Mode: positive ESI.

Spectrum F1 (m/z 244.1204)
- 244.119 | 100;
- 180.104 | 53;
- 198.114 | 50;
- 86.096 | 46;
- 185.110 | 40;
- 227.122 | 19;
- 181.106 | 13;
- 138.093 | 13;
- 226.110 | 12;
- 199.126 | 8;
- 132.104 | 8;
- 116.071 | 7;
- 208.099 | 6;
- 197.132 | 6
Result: Ion formula probably C11H18NO5+. RT 2.3 min.
Annotated peaks: m/z 86.096 C5H12N+; m/z 116.071 C5H10NO2+; m/z 132.104 C6H14NO2+; m/z 138.093 C8H12NO+; m/z 180.104 C10H14NO2+ (CH2O2 + H2O lost); m/z 198.114 C10H16NO3+ (CH2O2 lost); m/z 208.099 C11H14NO3+ (2 H2O lost); m/z 226.110 C11H16NO4+ (H2O lost); m/z 244.119 precursor

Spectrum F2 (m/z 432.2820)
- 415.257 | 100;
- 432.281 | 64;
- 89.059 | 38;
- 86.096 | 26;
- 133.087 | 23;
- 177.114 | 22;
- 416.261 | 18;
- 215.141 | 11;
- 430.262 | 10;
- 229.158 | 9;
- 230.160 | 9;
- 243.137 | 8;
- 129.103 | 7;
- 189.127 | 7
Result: Composition C18H42NO10+; not identified further. Class: Organooxygen compounds. A better scan would help confirm this. RT 2.5 min.
Annotated peaks: m/z 89.059 C4H9O2+; m/z 133.087 C6H13O3+; m/z 177.114 C8H17O4+; m/z 189.127 C13H17O+; m/z 229.158 C16H21O+; m/z 415.257 C18H39O10+ (NH3 lost); m/z 432.281 precursor

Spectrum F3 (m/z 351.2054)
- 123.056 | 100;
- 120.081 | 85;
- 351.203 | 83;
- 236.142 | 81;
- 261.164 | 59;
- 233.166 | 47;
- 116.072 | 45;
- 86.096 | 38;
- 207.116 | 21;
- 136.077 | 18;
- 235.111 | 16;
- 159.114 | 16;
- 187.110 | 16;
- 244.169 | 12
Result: Likely formula C17H26N4O4 ([M+H]+, ion C17H27N4O4+). A better scan would help confirm this. RT 2.4 min.
Annotated peaks: m/z 86.096 C5H12N+; m/z 116.072 C5H10NO2+; m/z 120.081 C8H10N+; m/z 123.056 C6H7N2O+; m/z 136.077 C8H10NO+; m/z 159.114 C7H15N2O2+; m/z 187.110 C8H15N2O3+; m/z 233.166 C14H21N2O+; m/z 235.111 C12H15N2O3+; m/z 236.142 C12H18N3O2+; m/z 261.164 C15H21N2O2+ (C2H6N2O2 lost); m/z 351.203 precursor

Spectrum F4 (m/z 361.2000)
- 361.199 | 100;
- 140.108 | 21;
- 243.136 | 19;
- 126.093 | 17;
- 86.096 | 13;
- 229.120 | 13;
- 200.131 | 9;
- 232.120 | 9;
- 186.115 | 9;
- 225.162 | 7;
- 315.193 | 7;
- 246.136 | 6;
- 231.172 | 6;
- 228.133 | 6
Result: Ion formula probably C16H29N2O7+. A better scan would help confirm this. RT 2.3 min.
Annotated peaks: m/z 86.096 C5H12N+; m/z 126.093 C7H12NO+; m/z 140.108 C8H14NO+; m/z 186.115 C9H16NO3+; m/z 200.131 C10H18NO3+; m/z 225.162 C12H21N2O2+; m/z 229.120 C10H17N2O4+; m/z 231.172 C11H23N2O3+; m/z 232.120 C10H18NO5+; m/z 243.136 C11H19N2O4+; m/z 246.136 C11H20NO5+; m/z 315.193 C15H27N2O5+ (CH2O2 lost); m/z 361.199 precursor

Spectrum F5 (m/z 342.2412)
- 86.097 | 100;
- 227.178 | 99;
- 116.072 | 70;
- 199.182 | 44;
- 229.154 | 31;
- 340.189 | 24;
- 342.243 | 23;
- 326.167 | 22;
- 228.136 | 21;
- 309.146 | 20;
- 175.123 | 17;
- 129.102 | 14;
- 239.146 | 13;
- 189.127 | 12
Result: Likely formula C17H31N3O4 ([M+H]+, ion C17H32N3O4+). A better scan would help confirm this. RT 2.4 min.
Annotated peaks: m/z 86.097 C5H12N+; m/z 116.072 C5H10NO2+; m/z 129.102 C6H13N2O+; m/z 175.123 C11H15N2+; m/z 199.182 C11H23N2O+; m/z 227.178 C12H23N2O2+; m/z 228.136 C10H18N3O3+; m/z 229.154 C11H21N2O3+; m/z 342.243 precursor
Possible structures for C17H31N3O4 [M+H]+ (probability): Leu-Ile-Pro, CCC(C)C(NC(=O)C(N)CC(C)C)C(=O)N1CCCC1C(=O)O (0.15); Ile-Ile-Pro, CCC(C)C(N)C(=O)NC(C(=O)N1CCCC1C(=O)O)C(C)CC (0.14); Ile-Leu-Pro, CCC(C)C(N)C(=O)NC(CC(C)C)C(=O)N1CCCC1C(=O)O (0.12); Leu-Leu-Pro, CC(C)CC(N)C(=O)NC(CC(C)C)C(=O)N1CCCC1C(=O)O (0.11); something else (0.48)

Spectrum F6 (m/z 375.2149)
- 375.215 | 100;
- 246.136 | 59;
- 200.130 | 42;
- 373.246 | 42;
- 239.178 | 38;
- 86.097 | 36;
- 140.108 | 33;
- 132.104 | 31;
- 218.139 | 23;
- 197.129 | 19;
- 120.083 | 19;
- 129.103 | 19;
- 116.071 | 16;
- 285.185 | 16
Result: Ion formula probably C17H31N2O7+. A better scan would help confirm this. RT 2.5 min.
Annotated peaks: m/z 86.097 C5H12N+; m/z 116.071 C5H10NO2+; m/z 120.083 C8H10N+; m/z 129.103 C6H13N2O+; m/z 132.104 C6H14NO2+; m/z 140.108 C8H14NO+; m/z 197.129 C10H17N2O2+; m/z 200.130 C10H18NO3+; m/z 218.139 C10H20NO4+; m/z 239.178 C13H23N2O2+; m/z 246.136 C11H20NO5+; m/z 285.185 C14H25N2O4+ (C3H6O3 lost); m/z 375.215 precursor

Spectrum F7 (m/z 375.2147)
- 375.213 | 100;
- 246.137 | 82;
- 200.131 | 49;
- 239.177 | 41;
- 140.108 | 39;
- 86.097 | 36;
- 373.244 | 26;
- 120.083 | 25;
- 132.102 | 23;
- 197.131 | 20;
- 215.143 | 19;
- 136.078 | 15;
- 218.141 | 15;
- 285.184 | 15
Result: Ion formula probably C17H31N2O7+. A better scan would help confirm this. RT 2.5 min.
Annotated peaks: m/z 86.097 C5H12N+; m/z 120.083 C8H10N+; m/z 132.102 C6H14NO2+; m/z 136.078 C8H10NO+; m/z 140.108 C8H14NO+; m/z 197.131 C10H17N2O2+; m/z 200.131 C10H18NO3+; m/z 218.141 C10H20NO4+; m/z 239.177 C13H23N2O2+; m/z 246.137 C11H20NO5+; m/z 285.184 C14H25N2O4+ (C3H6O3 lost); m/z 375.213 precursor

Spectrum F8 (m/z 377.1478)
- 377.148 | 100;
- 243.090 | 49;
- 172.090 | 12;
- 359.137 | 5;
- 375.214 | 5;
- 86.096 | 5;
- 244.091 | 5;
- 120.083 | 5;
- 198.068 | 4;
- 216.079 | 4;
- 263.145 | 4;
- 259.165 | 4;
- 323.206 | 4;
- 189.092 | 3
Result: Likely Riboflavin, Cc1cc2nc3c(=O)[nH]c(=O)nc-3n(CC(O)C(O)C(O)CO)c2cc1C (C17H20N4O6, [M+H]+). Class: Pteridines and derivatives. RT 2.4 min.
Annotated peaks: m/z 86.096 C5H12N+; m/z 120.083 C8H10N+; m/z 189.092 C12H13O2+; m/z 198.068 C11H8N3O+; m/z 216.079 C11H10N3O2+; m/z 359.137 C17H19N4O5+ (H2O lost); m/z 377.148 precursor
Possible structures for C17H20N4O6 [M+H]+ (probability): Riboflavin, Cc1cc2nc3c(=O)[nH]c(=O)nc-3n(CC(O)C(O)C(O)CO)c2cc1C (0.87); something else (0.13)

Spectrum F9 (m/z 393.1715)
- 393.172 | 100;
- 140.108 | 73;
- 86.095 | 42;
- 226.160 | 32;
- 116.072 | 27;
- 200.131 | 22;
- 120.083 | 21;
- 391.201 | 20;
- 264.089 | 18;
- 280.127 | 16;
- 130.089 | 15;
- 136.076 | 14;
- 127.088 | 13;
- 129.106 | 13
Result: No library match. No formula scored well. By mass alone: 130.089 C6H12NO2+, 116.072 C5H10NO2+. RT 2.5 min.

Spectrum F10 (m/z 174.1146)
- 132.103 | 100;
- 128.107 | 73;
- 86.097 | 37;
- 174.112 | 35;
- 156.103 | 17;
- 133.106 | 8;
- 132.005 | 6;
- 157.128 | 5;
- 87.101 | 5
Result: [M+H]+ of C8H15NO3; a weak lead is N-acetyl-l-leucine, CC(=O)NC(CC(C)C)C(=O)O or something close to it. Class: Carboxylic acids and derivatives. RT 2.5 min.
Annotated peaks: m/z 86.097 C5H12N+ (C3H4O3 lost); m/z 128.107 C7H14NO+ (CH2O2 lost); m/z 132.103 C6H14NO2+ (C2H2O lost); m/z 156.103 C8H14NO2+ (H2O lost); m/z 174.112 precursor
Possible structures for C8H15NO3 [M+H]+ (probability): N-acetyl-l-leucine, CC(=O)NC(CC(C)C)C(=O)O (0.61); N-Acetyl-allo-isoleucine, CCC(C)C(NC(C)=O)C(=O)O (0.06); N-acetyl-d-norleucine, CCCCC(NC(C)=O)C(=O)O (0.06); something else (0.27)

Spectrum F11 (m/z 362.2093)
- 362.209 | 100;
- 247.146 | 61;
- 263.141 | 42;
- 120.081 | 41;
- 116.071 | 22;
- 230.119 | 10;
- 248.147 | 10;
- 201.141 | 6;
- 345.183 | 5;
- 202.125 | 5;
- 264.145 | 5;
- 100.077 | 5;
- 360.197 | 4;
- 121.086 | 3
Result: [M+H]+ of C19H27N3O4; a weak lead is Val-Phe-Pro, CC(C)C(N)C(=O)NC(Cc1ccccc1)C(=O)N1CCCC1C(=O)O or something close to it. Class: Carboxylic acids and derivatives. RT 2.6 min.
Annotated peaks: m/z 100.077 C5H10NO+; m/z 116.071 C5H10NO2+; m/z 120.081 C8H10N+; m/z 201.141 C13H17N2+; m/z 202.125 C13H16NO+; m/z 230.119 C14H16NO2+; m/z 247.146 C14H19N2O2+; m/z 263.141 C14H19N2O3+ (C5H9NO lost); m/z 345.183 C19H25N2O4+ (NH3 lost); m/z 362.209 precursor

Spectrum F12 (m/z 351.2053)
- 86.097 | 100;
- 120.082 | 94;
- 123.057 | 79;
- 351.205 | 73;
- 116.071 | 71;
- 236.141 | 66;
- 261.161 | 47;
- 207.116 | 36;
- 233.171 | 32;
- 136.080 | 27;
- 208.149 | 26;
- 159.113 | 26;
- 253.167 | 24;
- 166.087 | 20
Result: Likely formula C17H26N4O4 ([M+H]+, ion C17H27N4O4+). A better scan would help confirm this. RT 2.5 min.
Annotated peaks: m/z 86.097 C5H12N+; m/z 116.071 C5H10NO2+; m/z 120.082 C8H10N+; m/z 123.057 C6H7N2O+; m/z 159.113 C7H15N2O2+; m/z 166.087 C9H12NO2+; m/z 236.141 C12H18N3O2+; m/z 253.167 C12H21N4O2+ (C5H6O2 lost); m/z 261.161 C15H21N2O2+ (C2H6N2O2 lost); m/z 351.205 precursor

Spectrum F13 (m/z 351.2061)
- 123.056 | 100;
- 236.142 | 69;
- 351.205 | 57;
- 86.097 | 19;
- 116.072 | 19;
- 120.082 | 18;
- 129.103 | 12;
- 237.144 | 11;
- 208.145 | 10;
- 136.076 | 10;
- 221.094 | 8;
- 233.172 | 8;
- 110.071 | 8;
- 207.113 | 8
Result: Ion formula probably C17H27N4O4+. RT 2.4 min.
Annotated peaks: m/z 86.097 C5H12N+; m/z 110.071 C5H8N3+; m/z 116.072 C5H10NO2+; m/z 120.082 C8H10N+; m/z 123.056 C6H7N2O+; m/z 129.103 C6H13N2O+; m/z 136.076 C8H10NO+; m/z 208.145 C11H18N3O+; m/z 221.094 C11H13N2O3+; m/z 236.142 C12H18N3O2+; m/z 351.205 precursor

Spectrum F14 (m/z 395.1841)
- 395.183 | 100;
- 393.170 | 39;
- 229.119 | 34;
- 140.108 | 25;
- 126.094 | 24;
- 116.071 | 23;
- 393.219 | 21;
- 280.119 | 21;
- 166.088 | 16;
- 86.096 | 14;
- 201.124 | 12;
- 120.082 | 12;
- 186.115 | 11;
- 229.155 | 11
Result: Ion formula probably C19H27N2O7+. RT 2.5 min.
Annotated peaks: m/z 86.096 C5H12N+; m/z 116.071 C5H10NO2+; m/z 120.082 C8H10N+; m/z 126.094 C7H12NO+; m/z 140.108 C8H14NO+; m/z 166.088 C9H12NO2+; m/z 186.115 C9H16NO3+; m/z 201.124 C9H17N2O3+; m/z 229.119 C10H17N2O4+; m/z 229.155 C11H21N2O3+; m/z 280.119 C14H18NO5+; m/z 395.183 precursor

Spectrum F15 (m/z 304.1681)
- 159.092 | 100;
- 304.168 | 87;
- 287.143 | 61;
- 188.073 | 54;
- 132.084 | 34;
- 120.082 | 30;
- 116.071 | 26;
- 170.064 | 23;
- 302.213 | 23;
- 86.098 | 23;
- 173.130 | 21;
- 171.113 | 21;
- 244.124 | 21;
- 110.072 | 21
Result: [M+H]+ of C16H21N3O3; a weak lead is Val-trp, CC(C)C(N)C(=O)NC(Cc1c[nH]c2ccccc12)C(=O)O or something close to it. RT 2.4 min.
Annotated peaks: m/z 86.098 C5H12N+; m/z 110.072 C5H8N3+; m/z 116.071 C5H10NO2+; m/z 120.082 C8H10N+; m/z 159.092 C10H11N2+; m/z 171.113 C8H15N2O2+; m/z 173.130 C8H17N2O2+; m/z 188.073 C11H10NO2+; m/z 287.143 C16H19N2O3+ (NH3 lost); m/z 304.168 precursor
Possible structures for C16H21N3O3 [M+H]+ (probability): tryptophylvaline, CC(C)C(NC(=O)C(N)Cc1c[nH]c2ccccc12)C(=O)O (0.20); 2-(2-aminopentanoylamino)-3-(1H-indol-3-yl)propanoic acid, CCCC(N)C(=O)NC(Cc1c[nH]c2ccccc12)C(=O)O (0.10); Val-trp, CC(C)C(N)C(=O)NC(Cc1c[nH]c2ccccc12)C(=O)O (0.10); CCCC(NC(=O)C(N)Cc1c[nH]c2ccccc12)C(=O)O (in silico) (0.03); something else (0.57)

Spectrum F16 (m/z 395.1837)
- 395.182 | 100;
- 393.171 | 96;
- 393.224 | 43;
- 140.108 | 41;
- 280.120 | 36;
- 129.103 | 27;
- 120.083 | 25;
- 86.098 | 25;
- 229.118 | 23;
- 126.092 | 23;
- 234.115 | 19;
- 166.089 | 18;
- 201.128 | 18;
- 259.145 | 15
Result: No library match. No formula scored well. By mass alone: 86.098 C5H12N+. Often a marker: 86.098 (leucine or isoleucine immonium); isomers are possible. RT 2.5 min.

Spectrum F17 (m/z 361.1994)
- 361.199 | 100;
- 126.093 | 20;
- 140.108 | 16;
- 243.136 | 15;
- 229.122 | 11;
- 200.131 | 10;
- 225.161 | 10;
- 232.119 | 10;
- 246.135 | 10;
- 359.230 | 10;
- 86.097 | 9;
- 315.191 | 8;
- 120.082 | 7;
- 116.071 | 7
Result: Ion formula probably C16H29N2O7+. A better scan would help confirm this. RT 2.3 min.
Annotated peaks: m/z 86.097 C5H12N+; m/z 116.071 C5H10NO2+; m/z 120.082 C8H10N+; m/z 126.093 C7H12NO+; m/z 140.108 C8H14NO+; m/z 225.161 C12H21N2O2+; m/z 232.119 C10H18NO5+; m/z 243.136 C11H19N2O4+; m/z 246.135 C11H20NO5+; m/z 315.191 C15H27N2O5+ (CH2O2 lost); m/z 361.199 precursor

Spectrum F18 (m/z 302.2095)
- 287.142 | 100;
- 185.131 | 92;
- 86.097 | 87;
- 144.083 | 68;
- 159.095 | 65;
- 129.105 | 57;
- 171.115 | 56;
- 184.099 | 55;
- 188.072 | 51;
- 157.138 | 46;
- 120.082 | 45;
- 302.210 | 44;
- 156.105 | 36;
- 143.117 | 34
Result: Likely formula C14H27N3O4 ([M+H]+, ion C14H28N3O4+). RT 2.3 min.
Annotated peaks: m/z 86.097 C5H12N+; m/z 120.082 C8H10N+; m/z 129.105 C6H13N2O+; m/z 143.117 C7H15N2O+; m/z 144.083 C10H10N+; m/z 159.095 C10H11N2+; m/z 171.115 C8H15N2O2+; m/z 184.099 C9H14NO3+; m/z 185.131 C9H17N2O2+; m/z 302.210 precursor

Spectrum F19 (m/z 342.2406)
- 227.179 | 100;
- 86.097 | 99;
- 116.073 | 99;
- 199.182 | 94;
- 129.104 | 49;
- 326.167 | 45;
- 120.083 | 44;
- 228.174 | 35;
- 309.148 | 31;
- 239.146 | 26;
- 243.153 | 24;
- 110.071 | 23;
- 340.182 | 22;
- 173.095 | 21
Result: Ion formula probably C17H32N3O4+. RT 2.4 min.
Annotated peaks: m/z 86.097 C5H12N+; m/z 110.071 C5H8N3+; m/z 116.073 C5H10NO2+; m/z 120.083 C8H10N+; m/z 129.104 C6H13N2O+; m/z 173.095 C7H13N2O3+; m/z 199.182 C11H23N2O+; m/z 227.179 C12H23N2O2+; m/z 243.153 C15H19N2O+ (C2H13NO3 lost)
Possible structures for C17H31N3O4 [M+H]+ (probability): Ile-Ile-Pro, CCC(C)C(N)C(=O)NC(C(=O)N1CCCC1C(=O)O)C(C)CC (0.19); Leu-Ile-Pro, CCC(C)C(NC(=O)C(N)CC(C)C)C(=O)N1CCCC1C(=O)O (0.14); Leu-Leu-Pro, CC(C)CC(N)C(=O)NC(CC(C)C)C(=O)N1CCCC1C(=O)O (0.10); Ile-Leu-Pro, CCC(C)C(N)C(=O)NC(CC(C)C)C(=O)N1CCCC1C(=O)O (0.09); something else (0.48)

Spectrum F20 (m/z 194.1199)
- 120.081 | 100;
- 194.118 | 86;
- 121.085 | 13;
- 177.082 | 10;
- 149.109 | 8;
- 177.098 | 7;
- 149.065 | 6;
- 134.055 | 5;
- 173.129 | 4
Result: Likely formula C11H15NO2 ([M+H]+, ion C11H16NO2+). A better scan would help confirm this. RT 2.5 min.
Annotated peaks: m/z 120.081 C8H10N+ (C3H6O2 lost); m/z 194.118 precursor
Possible structures for C11H15NO2 [M+H]+ (probability): Ethyl L-phenylalanate, CCOC(=O)C(N)Cc1ccccc1 (0.28); something else (0.72)

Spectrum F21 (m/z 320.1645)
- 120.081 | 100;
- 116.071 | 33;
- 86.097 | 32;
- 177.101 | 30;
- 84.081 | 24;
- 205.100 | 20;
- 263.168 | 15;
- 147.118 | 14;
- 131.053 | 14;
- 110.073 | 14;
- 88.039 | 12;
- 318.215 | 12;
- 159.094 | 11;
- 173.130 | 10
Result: Likely formula C16H21N3O4 ([M+H]+, ion C16H22N3O4+). A better scan would help confirm this. RT 2.4 min.
Annotated peaks: m/z 84.081 C5H10N+; m/z 86.097 C5H12N+; m/z 88.039 C3H6NO2+; m/z 116.071 C5H10NO2+; m/z 120.081 C8H10N+; m/z 147.118 C11H15+; m/z 159.094 C10H11N2+; m/z 173.130 C8H17N2O2+; m/z 205.100 C11H13N2O2+
Possible structures for C16H21N3O4 [M+H]+ (probability): Gly-Phe-Pro, NCC(=O)NC(Cc1ccccc1)C(=O)N1CCCC1C(=O)O (0.07); Gly-Pro-Phe, NCC(=O)N1CCCC1C(=O)NC(Cc1ccccc1)C(=O)O (0.07); something else (0.86)

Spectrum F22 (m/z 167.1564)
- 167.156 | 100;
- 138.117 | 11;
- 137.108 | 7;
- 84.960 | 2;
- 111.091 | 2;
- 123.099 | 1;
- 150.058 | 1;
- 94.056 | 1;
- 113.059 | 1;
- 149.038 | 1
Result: Ion formula probably C10H19N2+. RT 2.3 min.
Annotated peaks: m/z 111.091 C6H11N2+ (C4H8 lost); m/z 137.108 C8H13N2+ (C2H6 lost); m/z 167.156 precursor

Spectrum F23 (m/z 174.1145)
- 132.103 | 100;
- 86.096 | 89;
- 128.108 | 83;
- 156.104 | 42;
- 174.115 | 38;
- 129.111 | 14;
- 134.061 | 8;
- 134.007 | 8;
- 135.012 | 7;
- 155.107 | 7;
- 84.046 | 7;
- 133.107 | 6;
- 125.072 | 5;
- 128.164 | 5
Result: [M+H]+ of C8H15NO3; a weak lead is N-acetyl-l-leucine, CC(=O)NC(CC(C)C)C(=O)O or something close to it. Class: Carboxylic acids and derivatives. RT 2.5 min.
Annotated peaks: m/z 84.046 C4H6NO+ (C4H10O2 lost); m/z 86.096 C5H12N+ (C3H4O3 lost); m/z 128.108 C7H14NO+ (CH2O2 lost); m/z 132.103 C6H14NO2+ (C2H2O lost); m/z 156.104 C8H14NO2+ (H2O lost); m/z 174.115 precursor
Possible structures for C8H15NO3 [M+H]+ (probability): N-acetyl-l-leucine, CC(=O)NC(CC(C)C)C(=O)O (0.57); N-acetyl-d-norleucine, CCCCC(NC(C)=O)C(=O)O (0.03); something else (0.40)

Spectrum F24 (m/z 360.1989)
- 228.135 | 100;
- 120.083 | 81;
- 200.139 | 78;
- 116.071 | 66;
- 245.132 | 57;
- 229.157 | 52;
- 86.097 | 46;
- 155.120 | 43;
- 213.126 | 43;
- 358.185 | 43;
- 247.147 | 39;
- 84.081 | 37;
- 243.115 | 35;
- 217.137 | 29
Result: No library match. No formula scored well. By mass alone: 116.071 C5H10NO2+, 86.097 C5H12N+, 84.081 C5H10N+. Often a marker: 86.097 (leucine or isoleucine immonium), 84.081 (lysine or pipecolate immonium); isomers are possible. RT 2.5 min.

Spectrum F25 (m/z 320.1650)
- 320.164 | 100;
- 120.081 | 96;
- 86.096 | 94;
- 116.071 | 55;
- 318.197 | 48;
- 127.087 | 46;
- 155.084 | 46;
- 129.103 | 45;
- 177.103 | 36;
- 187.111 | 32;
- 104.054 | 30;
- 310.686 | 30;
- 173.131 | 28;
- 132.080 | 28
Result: Ion formula probably C16H22N3O4+. A better scan would help confirm this. RT 2.3 min.
Annotated peaks: m/z 86.096 C5H12N+; m/z 116.071 C5H10NO2+; m/z 120.081 C8H10N+; m/z 127.087 C6H11N2O+; m/z 129.103 C6H13N2O+; m/z 132.080 C9H10N+; m/z 155.084 C7H11N2O2+; m/z 173.131 C8H17N2O2+; m/z 177.103 C10H13N2O+; m/z 320.164 precursor
Possible structures for C16H21N3O4 [M+H]+ (probability): Gly-Phe-Pro, NCC(=O)NC(Cc1ccccc1)C(=O)N1CCCC1C(=O)O (0.05); Gly-Pro-Phe, NCC(=O)N1CCCC1C(=O)NC(Cc1ccccc1)C(=O)O (0.05); something else (0.90)

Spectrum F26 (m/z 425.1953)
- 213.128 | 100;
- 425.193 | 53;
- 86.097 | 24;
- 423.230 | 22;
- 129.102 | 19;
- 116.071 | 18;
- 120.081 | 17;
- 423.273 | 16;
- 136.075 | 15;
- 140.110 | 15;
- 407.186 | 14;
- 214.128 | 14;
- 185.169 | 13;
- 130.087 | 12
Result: Likely formula C20H28N2O8 ([M+H]+, ion C20H29N2O8+). A better scan would help confirm this. RT 2.4 min.
Annotated peaks: m/z 86.097 C5H12N+; m/z 116.071 C5H10NO2+; m/z 120.081 C8H10N+; m/z 129.102 C6H13N2O+; m/z 130.087 C6H12NO2+; m/z 140.110 C8H14NO+; m/z 213.128 C15H17O+; m/z 407.186 C20H27N2O7+ (H2O lost); m/z 425.193 precursor
Possible structures for C20H28N2O8 [M+H]+ (probability): O=C(CNC(Cc1ccccc1)C(=O)N1CCCC1C(=O)O)C(O)C(O)C(O)CO (in silico) (0.07); O=C(O)C1CCCN1C(=O)C(Cc1ccccc1)NCC1(O)OC(CO)C(O)C1O (in silico) (0.03); something else (0.90)

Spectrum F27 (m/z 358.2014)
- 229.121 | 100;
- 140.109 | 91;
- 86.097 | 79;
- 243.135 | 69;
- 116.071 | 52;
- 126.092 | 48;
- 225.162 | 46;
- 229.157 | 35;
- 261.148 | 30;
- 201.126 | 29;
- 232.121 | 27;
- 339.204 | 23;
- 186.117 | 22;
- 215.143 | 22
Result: Likely formula C16H27N3O6 ([M+H]+, ion C16H28N3O6+). A better scan would help confirm this. RT 2.4 min.
Annotated peaks: m/z 86.097 C5H12N+; m/z 116.071 C5H10NO2+; m/z 126.092 C7H12NO+; m/z 140.109 C8H14NO+; m/z 201.126 C9H17N2O3+; m/z 225.162 C12H21N2O2+; m/z 229.121 C10H17N2O4+; m/z 229.157 C11H21N2O3+; m/z 232.121 C10H18NO5+; m/z 243.135 C11H19N2O4+; m/z 261.148 C11H21N2O5+ (C5H7NO lost)

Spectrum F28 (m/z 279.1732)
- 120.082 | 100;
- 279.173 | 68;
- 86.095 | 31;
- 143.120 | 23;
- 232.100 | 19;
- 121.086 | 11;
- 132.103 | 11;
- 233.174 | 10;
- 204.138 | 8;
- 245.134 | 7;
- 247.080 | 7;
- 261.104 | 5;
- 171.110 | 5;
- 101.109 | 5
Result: [M+H]+ of C15H22N2O3; a weak lead is H-Phe-Leu-OH, CC(C)CC(NC(=O)C(N)Cc1ccccc1)C(=O)O or something close to it. Class: Carboxylic acids and derivatives. RT 2.5 min.
Annotated peaks: m/z 86.095 C5H12N+; m/z 101.109 C5H13N2+; m/z 120.082 C8H10N+; m/z 132.103 C6H14NO2+; m/z 143.120 C7H15N2O+; m/z 204.138 C13H18NO+ (C2H5NO2 lost); m/z 279.173 precursor

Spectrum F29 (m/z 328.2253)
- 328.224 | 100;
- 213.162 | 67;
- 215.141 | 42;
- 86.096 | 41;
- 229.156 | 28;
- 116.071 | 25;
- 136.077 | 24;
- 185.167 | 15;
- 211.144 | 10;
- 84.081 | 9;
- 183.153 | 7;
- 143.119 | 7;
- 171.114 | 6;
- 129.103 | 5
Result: [M+H]+ of C16H29N3O4; a weak lead is Ile-Pro-Val, CCC(C)C(N)C(=O)N1CCCC1C(=O)NC(C(=O)O)C(C)C or something close to it. RT 2.3 min.
Annotated peaks: m/z 84.081 C5H10N+; m/z 86.096 C5H12N+; m/z 116.071 C5H10NO2+; m/z 129.103 C6H13N2O+; m/z 136.077 C8H10NO+; m/z 143.119 C7H15N2O+; m/z 171.114 C8H15N2O2+; m/z 185.167 C10H21N2O+; m/z 211.144 C11H19N2O2+; m/z 213.162 C11H21N2O2+; m/z 215.141 C10H19N2O3+; m/z 229.156 C11H21N2O3+ (C5H9NO lost); m/z 328.224 precursor
Possible structures for C16H29N3O4 [M+H]+ (probability): Ile-Pro-Val, CCC(C)C(N)C(=O)N1CCCC1C(=O)NC(C(=O)O)C(C)C (0.14); Leu-Pro-Val, CC(C)CC(N)C(=O)N1CCCC1C(=O)NC(C(=O)O)C(C)C (0.06); Leu-Val-Pro, CC(C)CC(N)C(=O)NC(C(=O)N1CCCC1C(=O)O)C(C)C (0.03); something else (0.77)

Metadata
Sample origin: Mus musculus
Acquired on: maXis
Preparation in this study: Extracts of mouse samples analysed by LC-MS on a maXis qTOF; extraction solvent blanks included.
Run details: model: MUP-uPA; genotype: Cd8a knockout
Project: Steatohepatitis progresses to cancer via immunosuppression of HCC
